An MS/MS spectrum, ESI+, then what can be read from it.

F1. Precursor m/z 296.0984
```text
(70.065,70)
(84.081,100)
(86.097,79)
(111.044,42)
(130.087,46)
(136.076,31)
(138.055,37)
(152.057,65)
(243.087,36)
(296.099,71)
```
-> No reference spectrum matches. Tentative formulas, best first: C11H22NO4S2+ 0.19; C10H18NO9+ 0.14. Low-mass fragments fit 130.087 C6H12NO2+, 86.097 C5H12N+, 84.081 C5H10N+, 70.065 C4H8N+. Possible markers: 86.097 (leucine or isoleucine immonium), 84.081 (lysine or pipecolate immonium), 70.065 (proline immonium). Observed at 0.4 min.
